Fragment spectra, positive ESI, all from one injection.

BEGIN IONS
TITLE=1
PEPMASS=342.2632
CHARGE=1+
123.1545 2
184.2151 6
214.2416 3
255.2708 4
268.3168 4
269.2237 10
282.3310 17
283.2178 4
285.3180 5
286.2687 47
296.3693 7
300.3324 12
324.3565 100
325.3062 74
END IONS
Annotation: Best ion formula, uncertain: C19H36NO4+. A better scan would help confirm this. Much of the strong signal is not assigned to this ion. Eluted at 17.1 min.

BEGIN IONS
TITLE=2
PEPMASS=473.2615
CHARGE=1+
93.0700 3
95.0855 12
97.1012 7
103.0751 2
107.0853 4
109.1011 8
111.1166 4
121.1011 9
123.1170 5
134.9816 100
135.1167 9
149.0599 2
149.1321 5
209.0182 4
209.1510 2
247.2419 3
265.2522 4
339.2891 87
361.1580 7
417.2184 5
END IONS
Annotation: Fragment formulas: 339.2891 C21H39O3+, 134.9816 CH5NaO4P+, 95.0855 C7H11+. [M+Na]+ of C22H43O7P; a weak lead is CCCCCCCCC=CCCCCCCCC(=O)OCC(O)COP(=O)(O)OC or something close to it. Class: Glycerophospholipids. Confidence 0.51. Eluted at 17.4 min.
Chance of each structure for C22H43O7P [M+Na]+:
- CCCCCCCCC=CCCCCCCCC(=O)OCC(O)COP(=O)(O)OC 0.22
- CCCCCCCCC=CCCCCCCCC(=O)OC(CO)COP(=O)(O)OC 0.16
- something else 0.62

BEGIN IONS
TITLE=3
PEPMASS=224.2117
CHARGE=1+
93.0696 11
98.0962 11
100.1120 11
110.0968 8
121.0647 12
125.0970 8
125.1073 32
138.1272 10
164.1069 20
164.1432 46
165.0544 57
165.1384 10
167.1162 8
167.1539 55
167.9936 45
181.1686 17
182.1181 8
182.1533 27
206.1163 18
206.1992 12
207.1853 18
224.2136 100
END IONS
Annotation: Mass differences fit NH3 to 207.1853, C3H9N to 165.1384. Best ion formula, uncertain: C13H26N3+. This spectrum alone may not be enough to confirm it. Eluted at 17.7 min.

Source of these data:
Organism: Homo sapiens
MS platform: LTQ Orbitrap Velos
Run details: treatment: icMERS-CoV infection; method: lipidomics LC-MS/MS positive mode, HSS T3 column, LTQ Orbitrap Velos; material: primary human airway epithelial cells; time: 0 h
Study: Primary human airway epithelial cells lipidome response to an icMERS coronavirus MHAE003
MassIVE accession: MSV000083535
